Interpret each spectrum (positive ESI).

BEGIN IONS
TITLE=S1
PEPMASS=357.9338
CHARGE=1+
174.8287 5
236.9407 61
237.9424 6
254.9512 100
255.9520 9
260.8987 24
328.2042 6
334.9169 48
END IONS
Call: Likely inorganic or metal-containing ion. Retention time: 5.5 min.

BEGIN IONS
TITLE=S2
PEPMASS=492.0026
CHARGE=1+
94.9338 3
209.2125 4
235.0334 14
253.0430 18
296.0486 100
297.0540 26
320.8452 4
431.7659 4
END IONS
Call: Candidate ion formulas, none certain: C17H16Cl2N3O8S+ 0.25. Retention time: 5.5 min.

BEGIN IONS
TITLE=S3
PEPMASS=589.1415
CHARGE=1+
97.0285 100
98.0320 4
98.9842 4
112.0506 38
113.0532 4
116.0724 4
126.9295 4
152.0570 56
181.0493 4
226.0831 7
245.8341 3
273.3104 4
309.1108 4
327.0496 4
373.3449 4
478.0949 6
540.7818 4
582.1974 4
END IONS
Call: Tentatively Nc1ccn(C2OC(COP(=O)(O)OC3C(CO)OC(n4cnc5c(=O)[nH]c(N)nc54)C3O)C(O)C2O)c(=O)n1 or a related isomer (C19H25N8O12P, [M+H]+). Class: Pyrimidine nucleotides. Retention time: 5.2 min.
Peak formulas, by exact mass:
- 97.0285 C5H5O2+
- 98.9842 H4O4P+
- 112.0506 C4H6N3O+
- 152.0570 C5H6N5O+
Ranked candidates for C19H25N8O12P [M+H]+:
- Nc1ccn(C2OC(COP(=O)(O)OC3C(CO)OC(n4cnc5c(=O)[nH]c(N)nc54)C3O)C(O)C2O)c(=O)n1 (0.16)
- Nc1ccn(C2OC(CO)C(OP(=O)(O)OCC3OC(n4cnc5c(=O)[nH]c(N)nc54)C(O)C3O)C2O)c(=O)n1 (0.06)
- N=c1ccn(C2OC(CO)C(O)C2OP(=O)(O)OCC2OC(n3cnc4c(O)nc(=N)[nH]c43)C(O)C2O)c(O)n1 (0.03)
- not listed (0.75)

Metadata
Species: Homo sapiens
Mass spectrometer: Q Exactive
Treatment: tobramycin
Material: sputum
Extract: methanol, then water/methanol 4:1
Method: HILIC positive DDA Q Exactive
Clinical group: cystic fibrosis
Title: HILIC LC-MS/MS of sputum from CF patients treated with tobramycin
Tags: Cystic fibrosis, HILIC, Sputum
Repository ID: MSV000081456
